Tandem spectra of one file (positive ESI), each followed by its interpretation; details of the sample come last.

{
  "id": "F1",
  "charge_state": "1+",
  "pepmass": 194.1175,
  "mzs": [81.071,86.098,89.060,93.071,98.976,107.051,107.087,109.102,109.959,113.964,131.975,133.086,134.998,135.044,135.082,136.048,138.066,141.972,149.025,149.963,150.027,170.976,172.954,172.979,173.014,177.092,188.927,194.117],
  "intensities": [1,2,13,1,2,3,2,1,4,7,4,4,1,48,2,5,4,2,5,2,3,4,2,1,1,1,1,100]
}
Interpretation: Tentative composition C11H16NO2+. The call may need more than this one scan. Elutes at 150 s.
Peak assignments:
- 135.044: C8H7O2+ (loss of C3H9N)
- 194.117: precursor

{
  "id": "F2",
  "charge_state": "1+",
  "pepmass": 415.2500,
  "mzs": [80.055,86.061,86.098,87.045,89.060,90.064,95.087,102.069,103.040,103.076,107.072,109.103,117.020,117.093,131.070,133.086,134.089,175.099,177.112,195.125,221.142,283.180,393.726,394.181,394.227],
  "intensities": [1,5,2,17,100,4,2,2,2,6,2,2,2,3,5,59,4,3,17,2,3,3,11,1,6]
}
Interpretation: Likely Nonaethylene glycol, OCCOCCOCCOCCOCCOCCOCCOCCOCCO (C18H38O10, [M+H]+). Class: Organooxygen compounds. Elutes at 155 s.
Candidates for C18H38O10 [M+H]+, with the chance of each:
- Nonaethylene glycol, OCCOCCOCCOCCOCCOCCOCCOCCOCCO, p=75%
- none of these, p=25%
Peak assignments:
- 87.045: C4H7O2+
- 89.060: C4H9O2+ (*CCOCCO)
- 103.076: C5H11O2+
- 131.070: C6H11O3+

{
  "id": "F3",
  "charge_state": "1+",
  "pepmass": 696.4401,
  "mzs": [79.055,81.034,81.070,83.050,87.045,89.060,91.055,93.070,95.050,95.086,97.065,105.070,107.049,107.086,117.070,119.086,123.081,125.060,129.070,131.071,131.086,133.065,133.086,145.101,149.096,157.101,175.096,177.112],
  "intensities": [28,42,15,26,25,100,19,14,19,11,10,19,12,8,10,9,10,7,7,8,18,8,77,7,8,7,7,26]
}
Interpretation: Tentatively HO-PEG15-OH, OCCOCCOCCOCCOCCOCCOCCOCCOCCOCCOCCOCCOCCOCCOCCO (C30H62O16, [M+NH4]+). Elutes at 162 s.
Candidates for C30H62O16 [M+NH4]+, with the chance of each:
- HO-PEG15-OH, OCCOCCOCCOCCOCCOCCOCCOCCOCCOCCOCCOCCOCCOCCOCCO, p=57%
- none of these, p=43%
Peak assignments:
- 79.055: C6H7+
- 81.034: C5H5O+
- 81.070: C6H9+
- 83.050: C5H7O+
- 87.045: C4H7O2+
- 89.060: C4H9O2+
- 91.055: C7H7+
- 93.070: C7H9+
- 95.050: C6H7O+
- 95.086: C7H11+
- 97.065: C6H9O+
- 105.070: C8H9+
- 107.049: C7H7O+
- 107.086: C8H11+
- 117.070: C9H9+
- 119.086: C9H11+
- 123.081: C8H11O+
- 125.060: C7H9O2+
- 129.070: C10H9+
- 131.071: C6H11O3+
- 131.086: C10H11+
- 133.065: C9H9O+
- 145.101: C11H13+
- 149.096: C10H13O+
- 157.101: C12H13+
- 175.096: C8H15O4+

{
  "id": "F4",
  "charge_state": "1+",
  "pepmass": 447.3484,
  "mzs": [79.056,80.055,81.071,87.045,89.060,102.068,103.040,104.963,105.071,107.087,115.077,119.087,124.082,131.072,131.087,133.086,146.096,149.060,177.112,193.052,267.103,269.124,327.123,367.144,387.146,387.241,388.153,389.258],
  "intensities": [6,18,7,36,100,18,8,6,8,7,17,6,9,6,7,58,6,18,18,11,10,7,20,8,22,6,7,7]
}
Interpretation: Low-mass fragments fit 89.060 C4H9O2+, 87.045 C4H7O2+. Elutes at 205 s.

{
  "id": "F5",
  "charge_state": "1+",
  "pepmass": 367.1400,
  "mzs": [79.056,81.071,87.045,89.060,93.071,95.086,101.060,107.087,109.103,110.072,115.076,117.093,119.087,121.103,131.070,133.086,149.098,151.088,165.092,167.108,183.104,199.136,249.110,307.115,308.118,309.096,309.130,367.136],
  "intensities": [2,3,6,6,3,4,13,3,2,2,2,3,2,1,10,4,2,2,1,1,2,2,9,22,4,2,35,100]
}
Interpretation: Low-mass fragments fit 115.076 C6H11O2+, 107.087 C8H11+, 101.060 C5H9O2+, 95.086 C7H11+, 89.060 C4H9O2+. Elutes at 212 s.

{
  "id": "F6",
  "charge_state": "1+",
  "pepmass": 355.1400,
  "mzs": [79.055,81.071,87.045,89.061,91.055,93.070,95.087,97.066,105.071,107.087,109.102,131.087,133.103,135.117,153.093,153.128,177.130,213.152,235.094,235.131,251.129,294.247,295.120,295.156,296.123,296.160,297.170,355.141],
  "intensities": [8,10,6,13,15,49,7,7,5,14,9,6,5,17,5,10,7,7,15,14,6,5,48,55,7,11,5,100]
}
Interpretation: Candidate ion formulas, none certain: C18H19N4O4+ (69% of fragment height). Losses from the precursor: C2H4O2 to 295.120. Low-mass fragments fit 135.117 C10H15+, 109.102 C8H13+, 93.070 C7H9+, 91.055 C7H7+, 81.071 C6H9+, 79.055 C6H7+. Elutes at 214 s.

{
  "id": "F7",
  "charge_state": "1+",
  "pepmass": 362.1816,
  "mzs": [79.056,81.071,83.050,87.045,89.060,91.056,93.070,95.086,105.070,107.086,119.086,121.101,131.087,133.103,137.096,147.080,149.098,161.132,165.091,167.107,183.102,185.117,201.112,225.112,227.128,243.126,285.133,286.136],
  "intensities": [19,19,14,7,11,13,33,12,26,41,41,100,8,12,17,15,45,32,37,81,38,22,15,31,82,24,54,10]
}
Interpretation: Tentative composition C16H28NO8+. Elutes at 215 s.
Peak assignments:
- 83.050: C5H7O+
- 89.060: C4H9O2+
- 93.070: C7H9+
- 95.086: C7H11+
- 105.070: C8H9+
- 107.086: C8H11+
- 119.086: C9H11+
- 121.101: C9H13+
- 137.096: C9H13O+
- 147.080: C10H11O+
- 161.132: C12H17+
- 165.091: C10H13O2+
- 167.107: C10H15O2+
- 183.102: C10H15O3+
- 185.117: C10H17O3+
- 201.112: C10H17O4+
- 225.112: C12H17O4+
- 227.128: C12H19O4+
- 243.126: C15H17NO2+•
- 285.133: C14H21O6+ (loss of C2H7NO2)

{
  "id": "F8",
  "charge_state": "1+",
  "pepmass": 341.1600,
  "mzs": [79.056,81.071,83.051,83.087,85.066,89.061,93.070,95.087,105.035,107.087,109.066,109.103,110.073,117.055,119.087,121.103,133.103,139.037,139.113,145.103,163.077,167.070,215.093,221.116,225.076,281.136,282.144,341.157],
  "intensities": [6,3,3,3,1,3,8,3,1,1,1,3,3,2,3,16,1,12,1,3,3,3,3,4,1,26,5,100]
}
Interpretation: Low-mass fragments fit 139.113 C9H15O+, 117.055 C5H9O3+, 93.070 C7H9+, 85.066 C5H9O+. Elutes at 217 s.

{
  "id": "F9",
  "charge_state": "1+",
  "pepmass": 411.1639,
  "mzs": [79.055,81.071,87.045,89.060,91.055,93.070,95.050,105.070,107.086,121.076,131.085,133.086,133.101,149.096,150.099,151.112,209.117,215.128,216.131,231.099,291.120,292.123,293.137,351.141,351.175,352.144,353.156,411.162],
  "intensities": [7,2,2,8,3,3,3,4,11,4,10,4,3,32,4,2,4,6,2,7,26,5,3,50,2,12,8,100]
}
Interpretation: Tentative composition C18H28NaO9+. Elutes at 217 s.
Peak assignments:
- 79.055: C6H7+
- 81.071: C6H9+
- 87.045: C4H7O2+
- 89.060: C4H9O2+
- 91.055: C7H7+
- 93.070: C7H9+
- 95.050: C6H7O+
- 105.070: C8H9+
- 107.086: C8H11+
- 131.085: C10H11+
- 149.096: C10H13O+
- 209.117: C12H17O3+
- 215.128: C11H19O4+
- 231.099: C12H16NaO3+
- 291.120: C14H20NaO5+
- 293.137: C14H22NaO5+
- 351.141: C16H24NaO7+ (loss of C2H4O2)
- 353.156: C16H26NaO7+ (loss of C2H2O2)
- 411.162: precursor

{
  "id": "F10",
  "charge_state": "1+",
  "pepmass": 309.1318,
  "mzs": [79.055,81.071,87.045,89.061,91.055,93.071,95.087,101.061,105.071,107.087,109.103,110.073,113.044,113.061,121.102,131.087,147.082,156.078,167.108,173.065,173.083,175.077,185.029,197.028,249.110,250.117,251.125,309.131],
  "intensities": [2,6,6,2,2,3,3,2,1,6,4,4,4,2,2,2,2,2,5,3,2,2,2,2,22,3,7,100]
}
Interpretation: Tentative composition C14H22NaO6+. Elutes at 219 s.
Peak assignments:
- 79.055: C6H7+
- 81.071: C6H9+
- 87.045: C4H7O2+
- 89.061: C4H9O2+
- 91.055: C7H7+
- 105.071: C8H9+
- 113.061: C6H9O2+
- 121.102: C9H13+
- 147.082: C10H11O+
- 249.110: C12H18NaO4+ (loss of C2H4O2)
- 251.125: C12H20NaO4+ (loss of C2H2O2)
- 309.131: precursor

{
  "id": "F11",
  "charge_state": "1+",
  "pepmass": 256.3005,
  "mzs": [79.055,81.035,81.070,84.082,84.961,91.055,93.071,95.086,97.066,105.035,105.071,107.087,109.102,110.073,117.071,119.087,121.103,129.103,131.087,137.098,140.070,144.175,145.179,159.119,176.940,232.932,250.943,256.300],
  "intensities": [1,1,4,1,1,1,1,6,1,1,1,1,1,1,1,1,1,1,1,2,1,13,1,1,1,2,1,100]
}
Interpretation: Tentative composition C17H38N+. This scan alone may not settle the call. Elutes at 221 s.

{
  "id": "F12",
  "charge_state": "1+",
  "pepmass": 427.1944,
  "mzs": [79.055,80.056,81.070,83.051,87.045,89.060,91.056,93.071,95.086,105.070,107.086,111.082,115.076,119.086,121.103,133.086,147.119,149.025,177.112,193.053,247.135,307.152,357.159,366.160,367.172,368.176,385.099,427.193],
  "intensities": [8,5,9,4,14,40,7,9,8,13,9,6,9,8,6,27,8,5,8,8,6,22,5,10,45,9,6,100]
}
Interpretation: Losses from the precursor: C2H4O2 to 367.172. Low-mass fragments fit 119.086 C9H11+, 107.086 C8H11+, 105.070 C8H9+, 95.086 C7H11+, 89.060 C4H9O2+, 81.070 C6H9+, 79.055 C6H7+. Elutes at 222 s.

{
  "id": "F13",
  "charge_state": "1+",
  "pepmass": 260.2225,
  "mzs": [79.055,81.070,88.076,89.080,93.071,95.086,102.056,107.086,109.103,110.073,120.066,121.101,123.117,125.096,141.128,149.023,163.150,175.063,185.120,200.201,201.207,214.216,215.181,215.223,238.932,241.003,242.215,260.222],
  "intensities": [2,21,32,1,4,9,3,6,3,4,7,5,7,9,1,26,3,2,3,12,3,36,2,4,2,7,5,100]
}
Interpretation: [M+H]+ of C14H29NO3; probably CCCCCCCCCCNC(C(=O)O)C(C)O or a near isomer. Elutes at 223 s.
Candidates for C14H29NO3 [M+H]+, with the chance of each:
- CCCCCCCCCCNC(C(=O)O)C(C)O, p=49%
- none of these, p=51%
Peak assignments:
- 79.055: C6H7+
- 81.070: C6H9+
- 88.076: C4H10NO+
- 95.086: C7H11+
- 107.086: C8H11+
- 120.066: C4H10NO3+
- 121.101: C9H13+
- 123.117: C9H15+
- 125.096: C8H13O+
- 141.128: C9H17O+
- 200.201: C12H26NO+ (loss of C2H4O2)
- 214.216: C13H28NO+ (loss of CH2O2)
- 260.222: precursor

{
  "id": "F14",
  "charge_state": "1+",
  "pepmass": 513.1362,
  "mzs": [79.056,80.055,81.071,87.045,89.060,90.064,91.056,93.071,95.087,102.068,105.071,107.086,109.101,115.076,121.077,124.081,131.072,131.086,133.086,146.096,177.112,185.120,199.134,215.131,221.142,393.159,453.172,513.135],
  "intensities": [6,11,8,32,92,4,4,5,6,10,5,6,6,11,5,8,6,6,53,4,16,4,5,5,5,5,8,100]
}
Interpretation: Low-mass fragments fit 131.086 C10H11+, 109.101 C8H13+, 107.086 C8H11+, 89.060 C4H9O2+, 87.045 C4H7O2+, 81.071 C6H9+. Elutes at 224 s.

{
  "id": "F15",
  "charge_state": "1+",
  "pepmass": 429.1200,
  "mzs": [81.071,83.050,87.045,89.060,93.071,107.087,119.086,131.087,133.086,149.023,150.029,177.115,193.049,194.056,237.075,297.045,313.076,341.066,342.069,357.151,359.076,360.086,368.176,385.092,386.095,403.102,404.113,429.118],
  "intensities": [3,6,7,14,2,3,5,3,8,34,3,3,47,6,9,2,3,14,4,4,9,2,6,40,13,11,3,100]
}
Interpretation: Tentative composition C22H21O9+. Elutes at 224 s.
Peak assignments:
- 83.050: C5H7O+
- 87.045: C4H7O2+
- 89.060: C4H9O2+
- 119.086: C9H11+
- 149.023: C8H5O3+
- 193.049: C10H9O4+
- 237.075: C12H13O5+
- 341.066: C18H13O7+ (loss of C4H8O2)
- 359.076: C18H15O8+ (loss of C4H6O)
- 385.092: C20H17O8+ (loss of C2H4O)
- 403.102: C20H19O9+ (loss of C2H2)
- 429.118: precursor

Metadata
Organism: Homo sapiens
Mass spectrometer: Q Exactive
Preparation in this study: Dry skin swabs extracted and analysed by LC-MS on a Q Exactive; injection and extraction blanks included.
Material: skin swab, left hip (dry swab)
Clinical group: pre rupture
Time: 0 days since placement
Study: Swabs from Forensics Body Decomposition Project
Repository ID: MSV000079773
